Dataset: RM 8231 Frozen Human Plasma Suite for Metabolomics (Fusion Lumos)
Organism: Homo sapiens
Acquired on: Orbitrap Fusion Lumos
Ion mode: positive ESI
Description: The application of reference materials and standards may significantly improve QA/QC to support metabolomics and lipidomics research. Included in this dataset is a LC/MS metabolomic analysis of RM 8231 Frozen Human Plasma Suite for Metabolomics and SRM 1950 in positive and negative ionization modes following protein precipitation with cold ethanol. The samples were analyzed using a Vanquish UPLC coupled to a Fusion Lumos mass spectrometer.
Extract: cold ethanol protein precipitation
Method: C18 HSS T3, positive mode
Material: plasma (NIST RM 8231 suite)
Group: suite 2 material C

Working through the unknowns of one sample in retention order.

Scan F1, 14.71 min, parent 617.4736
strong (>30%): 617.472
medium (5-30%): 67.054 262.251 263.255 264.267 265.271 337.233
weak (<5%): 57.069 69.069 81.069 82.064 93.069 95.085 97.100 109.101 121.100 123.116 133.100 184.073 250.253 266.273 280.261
Ion formula probably C36H66NaO6+. A better scan would help confirm this.

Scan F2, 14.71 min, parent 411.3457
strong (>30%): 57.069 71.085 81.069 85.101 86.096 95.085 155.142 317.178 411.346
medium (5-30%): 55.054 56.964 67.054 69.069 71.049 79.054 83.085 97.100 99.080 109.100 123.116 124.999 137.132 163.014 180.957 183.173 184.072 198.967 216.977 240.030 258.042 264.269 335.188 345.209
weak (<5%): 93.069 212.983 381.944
By mass alone: 155.142 C10H19O+, 137.132 C10H17+, 123.116 C9H15+, 109.100 C8H13+, 99.080 C6H11O+, 97.100 C7H13+, 95.085 C7H11+, 86.096 C5H12N+, 85.101 C6H13+, 83.085 C6H11+, 81.069 C6H9+, 79.054 C6H7+, 71.085 C5H11+, 71.049 C4H7O+, 69.069 C5H9+, 67.054 C5H7+, 57.069 C4H9+, 55.054 C4H7+.

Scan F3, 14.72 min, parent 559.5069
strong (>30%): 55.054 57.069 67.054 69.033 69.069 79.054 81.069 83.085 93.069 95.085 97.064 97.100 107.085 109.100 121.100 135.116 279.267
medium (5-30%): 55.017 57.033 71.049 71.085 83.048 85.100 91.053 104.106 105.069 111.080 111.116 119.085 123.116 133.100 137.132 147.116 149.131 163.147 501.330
Ion formula probably C37H67O3+. (p = 0.54).
Annotated peaks: 55.017 = C3H3O+; 55.054 = C4H7+; 57.033 = C3H5O+; 57.069 = C4H9+; 67.054 = C5H7+; 69.033 = C4H5O+; 69.069 = C5H9+; 71.049 = C4H7O+; 71.085 = C5H11+; 79.054 = C6H7+; 81.069 = C6H9+; 83.048 = C5H7O+; 83.085 = C6H11+; 85.100 = C6H13+; 91.053 = C7H7+; 93.069 = C7H9+; 95.085 = C7H11+; 97.064 = C6H9O+; 97.100 = C7H13+; 105.069 = C8H9+; 107.085 = C8H11+; 109.100 = C8H13+; 111.080 = C7H11O+; 111.116 = C8H15+; 119.085 = C9H11+; 121.100 = C9H13+; 123.116 = C9H15+; 133.100 = C10H13+; 135.116 = C10H15+; 137.132 = C10H17+; 147.116 = C11H15+; 149.131 = C11H17+; 163.147 = C12H19+; 279.267 = C19H35O+

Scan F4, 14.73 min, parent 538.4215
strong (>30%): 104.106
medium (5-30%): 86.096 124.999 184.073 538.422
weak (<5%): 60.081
Ion C28H61NO6P+, likely [M+H]+ of C28H60NO6P; structure open. Class: Glycerophospholipids. (p = 0.88).
Annotated peaks: 60.081 = C3H10N+; 86.096 = C5H12N+; 104.106 = C5H14NO+; 124.999 = C2H6O4P+; 184.073 = C5H15NO4P+; 538.422 = C28H61NO6P+ precursor

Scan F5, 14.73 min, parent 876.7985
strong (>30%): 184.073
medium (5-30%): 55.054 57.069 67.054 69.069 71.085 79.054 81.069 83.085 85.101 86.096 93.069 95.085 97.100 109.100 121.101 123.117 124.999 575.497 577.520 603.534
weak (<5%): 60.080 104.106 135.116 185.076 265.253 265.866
By mass alone: 121.101 C9H13+, 109.100 C8H13+, 97.100 C7H13+, 95.085 C7H11+, 93.069 C7H9+, 86.096 C5H12N+, 85.101 C6H13+, 83.085 C6H11+, 81.069 C6H9+, 79.054 C6H7+, 71.085 C5H11+, 69.069 C5H9+, 67.054 C5H7+, 57.069 C4H9+, 55.054 C4H7+.

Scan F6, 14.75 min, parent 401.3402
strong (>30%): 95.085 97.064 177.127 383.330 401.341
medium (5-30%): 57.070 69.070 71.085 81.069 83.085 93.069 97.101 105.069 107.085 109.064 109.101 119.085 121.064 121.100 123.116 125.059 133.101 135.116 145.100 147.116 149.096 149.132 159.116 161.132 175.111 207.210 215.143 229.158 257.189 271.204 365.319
Tentatively 7-alpha-hydroxy-4-cholesten-3-one, CC(C)CCCC(C)C1CCC2C3C(O)CC4=CC(=O)CCC4(C)C3CCC12C (C27H44O2, [M+H]+). Class: Steroids and steroid derivatives. (p = 0.53).
Chance of each structure for C27H44O2 [M+H]+: 7-alpha-hydroxy-4-cholesten-3-one, CC(C)CCCC(C)C1CCC2C3C(O)CC4=CC(=O)CCC4(C)C3CCC12C (0.53); CC(C)CCCC(C)C1CC(O)C2C3CC=C4CC(=O)CCC4(C)C3CCC12C (0.08); CC(C)CCCC(C)C1CCC2C3CC(O)C4=CC(=O)CCC4(C)C3CCC12C (0.06); CC(C)CCCC(C)C1CCC2C3CCC4=CC(=O)CCC4(C)C3C(O)CC12C (0.05); CC(C)CCCC(C)C1CCC2C3CCC4=CC(=O)CC(O)C4(C)C3CCC12C (0.04); something else (0.24)
Annotated peaks: 57.070 = C4H9+; 69.070 = C5H9+; 71.085 = C5H11+; 81.069 = C6H9+; 83.085 = C6H11+; 93.069 = C7H9+; 95.085 = C7H11+; 97.064 = C6H9O+; 97.101 = C7H13+; 105.069 = C8H9+; 107.085 = C8H11+; 109.064 = C7H9O+; 109.101 = C8H13+; 119.085 = C9H11+; 121.064 = C8H9O+; 121.100 = C9H13+; 123.116 = C9H15+; 125.059 = C7H9O2+; 133.101 = C10H13+; 135.116 = C10H15+; 145.100 = C11H13+; 147.116 = C11H15+; 149.096 = C10H13O+; 149.132 = C11H17+; 159.116 = C12H15+; 161.132 = C12H17+; 175.111 = C12H15O+; 177.127 = C12H17O+; 207.210 = C15H27+; 215.143 = C15H19O+; 229.158 = C16H21O+; 257.189 = C18H25O+; 271.204 = C19H27O+; 401.341 = C27H45O2+ precursor

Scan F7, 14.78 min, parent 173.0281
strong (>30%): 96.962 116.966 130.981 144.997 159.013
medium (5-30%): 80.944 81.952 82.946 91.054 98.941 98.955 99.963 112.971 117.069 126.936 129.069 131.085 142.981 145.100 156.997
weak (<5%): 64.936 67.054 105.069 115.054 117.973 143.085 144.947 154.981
Likely inorganic or metal-containing ion. A better scan would help confirm this. (p = 0.78)

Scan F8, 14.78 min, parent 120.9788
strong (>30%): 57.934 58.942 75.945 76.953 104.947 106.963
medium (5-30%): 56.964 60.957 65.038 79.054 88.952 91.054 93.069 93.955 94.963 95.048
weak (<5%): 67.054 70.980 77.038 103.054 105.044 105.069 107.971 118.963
Likely inorganic or metal-containing ion. (p = 0.80)

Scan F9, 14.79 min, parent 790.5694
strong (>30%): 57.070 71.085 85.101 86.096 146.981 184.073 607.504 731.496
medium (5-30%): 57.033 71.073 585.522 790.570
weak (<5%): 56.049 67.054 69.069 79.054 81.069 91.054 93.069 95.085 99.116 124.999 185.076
Tentatively the lipid PC O-36:4 (C44H82NO7P, [M+Na]+). (p = 0.55).
Annotated peaks: 56.049 = C3H6N+; 57.033 = C3H5O+; 57.070 = C4H9+; 67.054 = C5H7+; 71.085 = C5H11+; 81.069 = C6H9+; 85.101 = C6H13+; 86.096 = C5H12N+; 95.085 = C7H11+; 146.981 = C2H5NaO4P+; 607.504 = C41H67O3+; 731.496 = C41H73NaO7P+ (C3H9N lost); 790.570 = C44H82NNaO7P+ precursor

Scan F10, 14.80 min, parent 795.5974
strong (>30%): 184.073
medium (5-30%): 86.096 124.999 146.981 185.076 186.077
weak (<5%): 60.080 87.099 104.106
Ion formula probably C43H85N2NaO7P+. Another ion of the same compound would help confirm this. (p = 0.58).
Annotated peaks: 86.096 = C5H12N+; 146.981 = C2H5NaO4P+

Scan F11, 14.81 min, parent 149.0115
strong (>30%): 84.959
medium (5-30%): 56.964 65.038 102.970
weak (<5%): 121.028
Reads as calcium adduct ion (CaC3H9O4+). A better scan would help confirm this. (p = 0.94)

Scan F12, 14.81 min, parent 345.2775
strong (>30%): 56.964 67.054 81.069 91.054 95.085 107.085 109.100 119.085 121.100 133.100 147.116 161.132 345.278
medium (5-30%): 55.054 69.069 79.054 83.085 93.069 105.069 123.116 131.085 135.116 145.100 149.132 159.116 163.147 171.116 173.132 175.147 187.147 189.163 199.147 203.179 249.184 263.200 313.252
Tentatively the lipid FA 22:4;O methyl ester (C23H38O3, [M+H-H2O]+). (p = 0.58).
Annotated peaks: 55.054 = C4H7+; 67.054 = C5H7+; 69.069 = C5H9+; 79.054 = C6H7+; 81.069 = C6H9+; 83.085 = C6H11+; 91.054 = C7H7+; 93.069 = C7H9+; 95.085 = C7H11+; 105.069 = C8H9+; 107.085 = C8H11+; 109.100 = C8H13+; 119.085 = C9H11+; 121.100 = C9H13+; 123.116 = C9H15+; 131.085 = C10H11+; 133.100 = C10H13+; 135.116 = C10H15+; 145.100 = C11H13+; 147.116 = C11H15+; 149.132 = C11H17+; 159.116 = C12H15+; 161.132 = C12H17+; 163.147 = C12H19+; 171.116 = C13H15+; 173.132 = C13H17+; 175.147 = C13H19+; 187.147 = C14H19+; 189.163 = C14H21+; 199.147 = C15H19+; 203.179 = C15H23+; 249.184 = C16H25O2+ (C7H12 lost); 345.278 = C23H37O2+ precursor

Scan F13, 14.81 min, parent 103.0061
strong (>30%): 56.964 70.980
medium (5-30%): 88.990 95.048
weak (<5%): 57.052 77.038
Reads as calcium adduct ion (CaC2H7O2+). (p = 0.65)

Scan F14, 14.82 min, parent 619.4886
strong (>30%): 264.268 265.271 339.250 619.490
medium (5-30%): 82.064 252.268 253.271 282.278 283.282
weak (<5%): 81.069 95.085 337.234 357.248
Ion formula probably C36H68NaO6+. A better scan would help confirm this. Much of the strong signal is not assigned to this ion.

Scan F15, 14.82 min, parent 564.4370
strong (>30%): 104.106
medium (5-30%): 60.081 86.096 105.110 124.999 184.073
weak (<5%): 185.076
Ion C30H63NO6P+, likely [M+H]+ of C30H62NO6P; structure open. Class: Glycerophospholipids. (p = 0.93).
Annotated peaks: 60.081 = C3H10N+; 86.096 = C5H12N+; 104.106 = C5H14NO+; 124.999 = C2H6O4P+; 184.073 = C5H15NO4P+
